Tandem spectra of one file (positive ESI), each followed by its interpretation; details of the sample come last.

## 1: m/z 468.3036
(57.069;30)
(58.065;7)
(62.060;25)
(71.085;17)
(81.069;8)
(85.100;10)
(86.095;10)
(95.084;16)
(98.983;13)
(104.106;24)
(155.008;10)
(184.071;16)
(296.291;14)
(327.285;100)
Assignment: Neutral losses: C2H8NO4P to 327.285. Low-mass fragments fit 71.085 C5H11+, 62.060 C2H8NO+, 58.065 C3H8N+, 57.069 C4H9+. It comes off at 458 s.

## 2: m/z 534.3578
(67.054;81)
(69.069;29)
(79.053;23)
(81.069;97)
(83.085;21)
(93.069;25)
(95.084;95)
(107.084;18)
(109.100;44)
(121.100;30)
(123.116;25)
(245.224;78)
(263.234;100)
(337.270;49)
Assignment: Low-mass fragments fit 69.069 C5H9+, 67.054 C5H7+. It comes off at 459 s.

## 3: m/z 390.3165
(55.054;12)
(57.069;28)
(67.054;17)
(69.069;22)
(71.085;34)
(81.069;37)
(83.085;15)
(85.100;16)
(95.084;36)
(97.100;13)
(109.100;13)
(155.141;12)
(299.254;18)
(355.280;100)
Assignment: Neutral losses: H2O + NH3 to 355.280, C3H9NO2 to 299.254. Low-mass fragments fit 69.069 C5H9+, 67.054 C5H7+, 57.069 C4H9+, 55.054 C4H7+. It comes off at 459 s.

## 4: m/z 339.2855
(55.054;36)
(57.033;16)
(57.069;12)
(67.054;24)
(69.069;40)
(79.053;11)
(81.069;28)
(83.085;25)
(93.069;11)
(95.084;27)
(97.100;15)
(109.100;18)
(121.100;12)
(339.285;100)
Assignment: Low-mass fragments fit 69.069 C5H9+, 67.054 C5H7+, 57.069 C4H9+, 57.033 C3H5O+, 55.054 C4H7+. It comes off at 460 s.

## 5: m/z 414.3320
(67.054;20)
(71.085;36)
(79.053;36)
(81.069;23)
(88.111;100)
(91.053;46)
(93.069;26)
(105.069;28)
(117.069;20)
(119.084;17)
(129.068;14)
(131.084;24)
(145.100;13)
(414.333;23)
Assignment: Low-mass fragments fit 67.054 C5H7+. It comes off at 460 s.

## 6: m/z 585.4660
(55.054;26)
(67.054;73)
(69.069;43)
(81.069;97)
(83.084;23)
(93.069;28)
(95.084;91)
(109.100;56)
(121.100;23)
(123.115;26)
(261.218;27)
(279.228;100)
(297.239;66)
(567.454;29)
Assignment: Neutral losses: H2O to 567.454. Low-mass fragments fit 69.069 C5H9+, 67.054 C5H7+, 55.054 C4H7+. It comes off at 460 s.

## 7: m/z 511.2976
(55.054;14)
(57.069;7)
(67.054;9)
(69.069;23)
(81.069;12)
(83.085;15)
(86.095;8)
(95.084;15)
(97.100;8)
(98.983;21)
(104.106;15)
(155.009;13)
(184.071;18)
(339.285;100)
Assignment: Low-mass fragments fit 69.069 C5H9+, 67.054 C5H7+, 57.069 C4H9+, 55.054 C4H7+. It comes off at 460 s.

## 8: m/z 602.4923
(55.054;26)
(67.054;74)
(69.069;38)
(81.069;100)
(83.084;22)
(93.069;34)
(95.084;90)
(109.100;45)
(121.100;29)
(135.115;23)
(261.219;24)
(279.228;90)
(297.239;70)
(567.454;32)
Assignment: Neutral losses: H2O + NH3 to 567.454. Low-mass fragments fit 69.069 C5H9+, 67.054 C5H7+, 55.054 C4H7+. It comes off at 461 s.

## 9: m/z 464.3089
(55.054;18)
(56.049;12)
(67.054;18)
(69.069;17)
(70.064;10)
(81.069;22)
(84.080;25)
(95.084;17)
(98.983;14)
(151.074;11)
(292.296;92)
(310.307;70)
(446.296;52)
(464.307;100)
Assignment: Neutral losses: H2O to 446.296. Low-mass fragments fit 70.064 C4H8N+, 69.069 C5H9+, 67.054 C5H7+, 56.049 C3H6N+, 55.054 C4H7+. It comes off at 462 s.

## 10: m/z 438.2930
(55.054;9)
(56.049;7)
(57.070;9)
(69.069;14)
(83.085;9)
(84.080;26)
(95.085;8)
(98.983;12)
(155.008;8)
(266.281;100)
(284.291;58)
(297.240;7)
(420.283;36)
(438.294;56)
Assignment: Neutral losses: H2O to 420.283. Low-mass fragments fit 69.069 C5H9+, 57.070 C4H9+, 56.049 C3H6N+, 55.054 C4H7+. It comes off at 463 s.

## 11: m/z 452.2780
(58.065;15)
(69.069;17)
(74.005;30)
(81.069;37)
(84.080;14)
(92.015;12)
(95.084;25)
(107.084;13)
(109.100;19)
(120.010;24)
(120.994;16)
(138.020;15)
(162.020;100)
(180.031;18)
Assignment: Low-mass fragments fit 69.069 C5H9+, 58.065 C3H8N+. It comes off at 463 s.

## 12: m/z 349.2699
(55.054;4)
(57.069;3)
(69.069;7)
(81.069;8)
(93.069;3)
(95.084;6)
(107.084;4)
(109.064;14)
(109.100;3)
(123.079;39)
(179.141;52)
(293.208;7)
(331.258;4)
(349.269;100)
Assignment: Neutral losses: C4H8 to 293.208. Low-mass fragments fit 69.069 C5H9+, 57.069 C4H9+, 55.054 C4H7+. It comes off at 464 s.

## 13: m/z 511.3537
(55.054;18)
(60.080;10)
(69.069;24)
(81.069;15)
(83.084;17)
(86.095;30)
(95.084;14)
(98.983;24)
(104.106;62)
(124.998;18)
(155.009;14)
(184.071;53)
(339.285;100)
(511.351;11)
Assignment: Low-mass fragments fit 69.069 C5H9+, 60.080 C3H10N+, 55.054 C4H7+. It comes off at 465 s.

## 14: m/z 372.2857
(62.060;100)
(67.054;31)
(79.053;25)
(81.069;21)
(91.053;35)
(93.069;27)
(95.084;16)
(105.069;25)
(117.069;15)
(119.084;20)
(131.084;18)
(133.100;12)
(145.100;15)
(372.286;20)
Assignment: Low-mass fragments fit 67.054 C5H7+, 62.060 C2H8NO+. It comes off at 467 s.

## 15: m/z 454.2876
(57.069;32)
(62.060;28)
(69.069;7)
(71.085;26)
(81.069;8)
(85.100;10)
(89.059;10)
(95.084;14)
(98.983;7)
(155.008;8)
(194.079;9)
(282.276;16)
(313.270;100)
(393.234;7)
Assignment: Low-mass fragments fit 69.069 C5H9+, 62.060 C2H8NO+, 57.069 C4H9+. It comes off at 467 s.

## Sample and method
Organism or sample type: Mus musculus
Instrument: Q Exactive
Strain: C57BL/6J
Method: Q Exactive
Material: feces
Data set: Hyperglycemic Gut Antibiotic Resilience
Repository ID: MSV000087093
